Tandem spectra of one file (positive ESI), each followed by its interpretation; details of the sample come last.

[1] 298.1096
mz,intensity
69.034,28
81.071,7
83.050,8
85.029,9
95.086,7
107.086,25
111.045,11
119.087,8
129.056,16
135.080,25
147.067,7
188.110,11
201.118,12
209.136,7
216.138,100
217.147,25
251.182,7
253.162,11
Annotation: Small ions: 107.086 C8H11+, 95.086 C7H11+, 85.029 C4H5O2+, 83.050 C5H7O+, 81.071 C6H9+, 69.034 C4H5O+. Candidate ion formulas, none certain: C14H20NO4S+, score 0.16. RT = 160 s

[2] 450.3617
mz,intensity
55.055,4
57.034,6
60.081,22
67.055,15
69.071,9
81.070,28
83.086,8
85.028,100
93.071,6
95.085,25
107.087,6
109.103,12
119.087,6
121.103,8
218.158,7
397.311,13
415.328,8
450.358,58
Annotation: Small ions: 95.085 C7H11+, 93.071 C7H9+, 85.028 C4H5O2+, 83.086 C6H11+, 81.070 C6H9+, 69.071 C5H9+, 67.055 C5H7+, 60.081 C3H10N+, 57.034 C3H5O+. Candidate ion formulas, none certain: C24H52NO4S+, score 0.14. RT = 316 s

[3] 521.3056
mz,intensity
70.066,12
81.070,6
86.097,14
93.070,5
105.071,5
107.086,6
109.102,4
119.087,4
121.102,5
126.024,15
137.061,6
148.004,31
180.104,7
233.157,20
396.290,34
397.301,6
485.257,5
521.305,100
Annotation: Small ions: 121.102 C9H13+, 109.102 C8H13+, 107.086 C8H11+, 93.070 C7H9+, 86.097 C5H12N+, 81.070 C6H9+, 70.066 C4H8N+. RT = 189 s

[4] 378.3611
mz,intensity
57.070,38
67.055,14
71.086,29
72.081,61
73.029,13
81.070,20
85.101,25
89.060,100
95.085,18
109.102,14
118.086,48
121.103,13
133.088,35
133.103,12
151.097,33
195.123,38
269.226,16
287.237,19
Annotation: Small ions: 118.086 C5H12NO2+, 95.085 C7H11+, 89.060 C4H9O2+, 85.101 C6H13+, 81.070 C6H9+, 73.029 C3H5O2+, 72.081 C4H10N+, 71.086 C5H11+, 67.055 C5H7+, 57.070 C4H9+. RT = 337 s

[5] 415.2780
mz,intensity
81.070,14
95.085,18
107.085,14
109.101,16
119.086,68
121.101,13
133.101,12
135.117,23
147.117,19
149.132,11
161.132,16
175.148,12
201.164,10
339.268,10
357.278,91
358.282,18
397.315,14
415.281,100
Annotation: Small ions: 161.132 C12H17+, 149.132 C11H17+, 147.117 C11H15+, 135.117 C10H15+, 133.101 C10H13+, 121.101 C9H13+, 119.086 C9H11+, 109.101 C8H13+, 107.085 C8H11+, 95.085 C7H11+, 81.070 C6H9+. RT = 283 s

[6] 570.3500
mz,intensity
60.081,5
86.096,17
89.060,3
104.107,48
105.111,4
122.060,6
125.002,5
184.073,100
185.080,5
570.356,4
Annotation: Ion formula probably C30H51NO7P+. The selected precursor is its M+2 isotope peak. (p = 0.59). RT = 312 s

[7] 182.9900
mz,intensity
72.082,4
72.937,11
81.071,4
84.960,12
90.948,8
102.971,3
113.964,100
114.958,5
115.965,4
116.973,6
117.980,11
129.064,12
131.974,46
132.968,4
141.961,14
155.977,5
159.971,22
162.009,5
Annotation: Likely inorganic or metal-containing ion. (p = 0.80). RT = 268 s

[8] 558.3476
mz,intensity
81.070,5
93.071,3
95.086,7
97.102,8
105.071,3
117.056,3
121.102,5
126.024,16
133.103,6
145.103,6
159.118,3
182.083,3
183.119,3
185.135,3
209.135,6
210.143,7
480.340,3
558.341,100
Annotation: Small ions: 105.071 C8H9+, 95.086 C7H11+, 93.071 C7H9+, 81.070 C6H9+. RT = 241 s

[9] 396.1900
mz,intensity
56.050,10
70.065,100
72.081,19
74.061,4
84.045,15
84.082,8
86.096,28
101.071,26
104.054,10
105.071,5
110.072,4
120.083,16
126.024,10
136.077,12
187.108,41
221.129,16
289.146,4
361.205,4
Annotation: Small ions: 101.071 C4H9N2O+, 86.096 C5H12N+, 84.082 C5H10N+, 84.045 C4H6NO+, 72.081 C4H10N+, 70.065 C4H8N+, 56.050 C3H6N+. RT = 143 s

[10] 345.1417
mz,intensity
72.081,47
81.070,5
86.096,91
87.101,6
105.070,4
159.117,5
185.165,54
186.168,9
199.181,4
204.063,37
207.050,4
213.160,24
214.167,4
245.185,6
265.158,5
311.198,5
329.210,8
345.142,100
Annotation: Small ions: 159.117 C12H15+, 86.096 C5H12N+, 81.070 C6H9+, 72.081 C4H10N+. RT = 147 s

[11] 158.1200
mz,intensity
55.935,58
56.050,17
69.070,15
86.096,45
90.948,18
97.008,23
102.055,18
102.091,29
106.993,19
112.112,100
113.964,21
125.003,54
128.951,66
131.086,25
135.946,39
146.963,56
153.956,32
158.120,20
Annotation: No confident match or formula. RT = 241 s

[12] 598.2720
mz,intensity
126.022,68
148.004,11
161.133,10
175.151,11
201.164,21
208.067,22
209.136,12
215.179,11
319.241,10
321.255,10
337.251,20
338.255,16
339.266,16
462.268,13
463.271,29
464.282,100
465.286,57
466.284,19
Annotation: Small ions: 161.133 C12H17+. RT = 234 s

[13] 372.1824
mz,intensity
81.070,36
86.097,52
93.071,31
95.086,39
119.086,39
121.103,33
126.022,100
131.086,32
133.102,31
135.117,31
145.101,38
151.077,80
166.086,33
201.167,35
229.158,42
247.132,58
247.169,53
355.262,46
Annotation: A weak lead: FA 16:4;O amide of taurine, C18H29NO5S, [M+H]+. (p = 0.64). RT = 171 s.
Peaks: 247.169 = C16H23O2+ | 247.132 = C15H19O3+ | 229.158 = C16H21O+ | 201.167 = C12H25S+ | 166.086 = C9H12NO2+ | 145.101 = C11H13+ | 135.117 = C10H15+ | 133.102 = C10H13+ | 131.086 = C10H11+ | 126.022 = C2H8NO3S+ | 119.086 = C9H11+ | 95.086 = C7H11+ | 86.097 = C5H12N+ | 81.070 = C6H9+

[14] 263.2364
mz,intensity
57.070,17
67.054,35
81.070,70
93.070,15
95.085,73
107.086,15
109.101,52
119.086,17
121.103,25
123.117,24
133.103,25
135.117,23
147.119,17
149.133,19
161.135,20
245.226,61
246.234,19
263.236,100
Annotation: Composition C18H31O+; not identified further. Likely class: Fatty Acyls. (p = 1.00). RT = 321 s.
Peaks: 263.236 = precursor | 246.234 = C18H30+• | 245.226 = C18H29+ loss of H2O | 149.133 = C11H17+ | 135.117 = C10H15+ | 123.117 = C9H15+ | 119.086 = C9H11+ | 109.101 = C8H13+ | 107.086 = C8H11+ | 95.085 = C7H11+ | 93.070 = C7H9+ | 81.070 = C6H9+ | 67.054 = C5H7+ | 57.070 = C4H9+

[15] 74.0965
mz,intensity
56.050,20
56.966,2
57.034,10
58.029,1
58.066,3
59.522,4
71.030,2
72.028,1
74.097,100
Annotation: Ion C4H12N+, likely [M+H]+ of C4H11N; structure open. RT = 149 s

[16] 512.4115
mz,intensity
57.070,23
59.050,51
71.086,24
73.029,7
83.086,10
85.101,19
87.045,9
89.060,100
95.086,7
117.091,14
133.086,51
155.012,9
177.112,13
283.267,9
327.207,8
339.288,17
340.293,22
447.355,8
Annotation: Tentatively Dodecylheptaglycol, CCCCCCCCCCCCOCCOCCOCCOCCOCCOCCOCCO or a related isomer (C26H54O8, [M+NH4]+). (p = 0.52). RT = 333 s.
Structure candidates for C26H54O8 [M+NH4]+, most likely first: Dodecylheptaglycol, CCCCCCCCCCCCOCCOCCOCCOCCOCCOCCOCCO (52%) | something else (48%)
Peaks: 177.112 = C8H17O4+ | 133.086 = C6H13O3+ | 117.091 = C6H13O2+ | 95.086 = C7H11+ | 89.060 = C4H9O2+ | 87.045 = C4H7O2+ | 85.101 = C6H13+ | 83.086 = C6H11+ | 73.029 = C3H5O2+ | 71.086 = C5H11+ | 59.050 = C3H7O+ | 57.070 = C4H9+

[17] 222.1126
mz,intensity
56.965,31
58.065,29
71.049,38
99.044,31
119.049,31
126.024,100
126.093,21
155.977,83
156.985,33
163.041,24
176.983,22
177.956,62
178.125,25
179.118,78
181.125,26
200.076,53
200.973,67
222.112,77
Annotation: Ion formula probably C12H16NO3+. Some main peaks are unassigned, so the spectrum may be mixed. RT = 162 s

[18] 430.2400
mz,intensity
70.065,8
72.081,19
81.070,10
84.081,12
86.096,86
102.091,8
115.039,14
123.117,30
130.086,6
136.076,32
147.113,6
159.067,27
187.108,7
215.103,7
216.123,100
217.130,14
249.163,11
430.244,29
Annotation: Ion formula probably C21H36NO8+. (p = 0.58). RT = 158 s.
Structure candidates for C21H35NO8 [M+H]+, most likely first: CC1(C)CC(OC(=O)CCCC(=O)O)CC(C)(C)N1CCOC(=O)CCCC(=O)O (in silico) (14%) | something else (86%)
Peaks: 430.244 = precursor | 249.163 = C19H21+ | 216.123 = C10H18NO4+ | 159.067 = C10H9NO+• | 136.076 = C8H10NO+ | 130.086 = C6H12NO2+ | 123.117 = C9H15+ | 115.039 = C5H7O3+ | 102.091 = C5H12NO+ | 86.096 = C5H12N+ | 84.081 = C5H10N+ | 81.070 = C6H9+ | 72.081 = C4H10N+ | 70.065 = C4H8N+

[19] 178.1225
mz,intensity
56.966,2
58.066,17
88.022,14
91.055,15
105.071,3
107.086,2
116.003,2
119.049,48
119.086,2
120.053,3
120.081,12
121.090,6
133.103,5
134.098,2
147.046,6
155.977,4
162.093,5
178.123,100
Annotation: Ion C11H16NO+, likely [M+H]+ of C11H15NO; structure open. A better scan would help confirm this. (p = 0.87). RT = 205 s.
Peaks: 178.123 = precursor | 120.081 = C8H10N+ loss of C3H6O | 119.086 = C9H11+ loss of C2H5NO | 119.049 = C8H7O+ loss of C3H9N | 105.071 = C8H9+ loss of C3H7NO | 91.055 = C7H7+ loss of C4H9NO | 58.066 = C3H8N+

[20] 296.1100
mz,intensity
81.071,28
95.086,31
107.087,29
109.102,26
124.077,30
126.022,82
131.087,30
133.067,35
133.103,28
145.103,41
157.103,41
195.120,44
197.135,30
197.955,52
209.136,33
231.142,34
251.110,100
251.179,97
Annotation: Small ions: 95.086 C7H11+, 81.071 C6H9+. RT = 188 s

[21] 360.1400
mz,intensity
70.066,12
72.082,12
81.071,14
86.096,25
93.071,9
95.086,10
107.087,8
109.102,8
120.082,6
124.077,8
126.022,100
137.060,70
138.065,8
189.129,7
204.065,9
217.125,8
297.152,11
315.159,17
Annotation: Small ions: 120.082 C8H10N+, 95.086 C7H11+, 93.071 C7H9+, 86.096 C5H12N+, 81.071 C6H9+, 72.082 C4H10N+, 70.066 C4H8N+. RT = 170 s

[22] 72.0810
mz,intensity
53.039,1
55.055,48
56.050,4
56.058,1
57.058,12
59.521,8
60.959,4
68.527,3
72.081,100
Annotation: Ion formula probably C4H10N+. (p = 0.87). RT = 182 s.
Peaks: 72.081 = precursor | 56.050 = C3H6N+ loss of CH4 | 55.055 = C4H7+ loss of NH3

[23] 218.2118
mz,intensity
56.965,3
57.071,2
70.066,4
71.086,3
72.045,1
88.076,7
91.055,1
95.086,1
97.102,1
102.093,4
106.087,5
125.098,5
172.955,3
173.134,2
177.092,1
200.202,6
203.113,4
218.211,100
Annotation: Composition C12H28NO2+; not identified further. RT = 173 s

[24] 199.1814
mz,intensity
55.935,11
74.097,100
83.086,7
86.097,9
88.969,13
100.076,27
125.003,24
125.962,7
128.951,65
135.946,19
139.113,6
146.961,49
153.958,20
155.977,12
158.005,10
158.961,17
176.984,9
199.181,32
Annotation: Ion formula probably C11H23N2O+. A better scan would help confirm this. Some main peaks are unassigned, so the spectrum may be mixed. RT = 138 s

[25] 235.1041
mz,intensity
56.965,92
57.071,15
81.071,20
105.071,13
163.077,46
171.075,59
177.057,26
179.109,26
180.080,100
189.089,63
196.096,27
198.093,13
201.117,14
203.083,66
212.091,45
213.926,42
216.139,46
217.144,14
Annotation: Mass differences fit H2S to 201.117. Small ions: 105.071 C8H9+, 81.071 C6H9+. RT = 171 s

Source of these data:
Species: Mus musculus
Instrument: Q Exactive
Preparation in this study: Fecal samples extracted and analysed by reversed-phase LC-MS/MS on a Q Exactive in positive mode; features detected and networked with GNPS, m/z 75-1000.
This injection: medium: high-fat diet; time: age 12.5 weeks; health: obstructive sleep apnea model; material: feces; genotype: Ldlr knockout; treatment: intermittent hypoxia and hypercapnia; method: RPLC positive mode Q Exactive
Dataset: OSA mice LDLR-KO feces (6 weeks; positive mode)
